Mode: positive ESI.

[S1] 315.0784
FAINT: 153.9901 195.0602 136.0947 156.0359 181.2110 225.0450 213.2012 207.0681. MODERATE: 239.0858 [C7H15N2O7+ (loss of C3HNaO)] 137.1198 253.1108 271.1257 256.1448 211.0311 [C6H8N2NaO5+ (loss of C4H8O3)] 138.0664. INTENSE: 257.0887 182.0390.
Annotation: Likely EDTA, O=C(O)CN(CCN(CC(=O)O)CC(=O)O)CC(=O)O (C10H16N2O8, [M+Na]+). A better scan would help confirm this. Observed at 2.8 min.
Possible structures for C10H16N2O8 [M+Na]+ (probability): EDTA, O=C(O)CN(CCN(CC(=O)O)CC(=O)O)CC(=O)O: 0.71; not listed: 0.29

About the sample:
Sample origin: Homo sapiens
MS platform: LTQ Orbitrap Velos (Thermo Scientific)
Study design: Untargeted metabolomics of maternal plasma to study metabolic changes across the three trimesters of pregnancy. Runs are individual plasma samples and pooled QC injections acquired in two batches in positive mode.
Material: maternal plasma
Study: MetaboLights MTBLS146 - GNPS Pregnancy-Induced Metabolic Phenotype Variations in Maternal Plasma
Keywords: Homo sapiens
Accession: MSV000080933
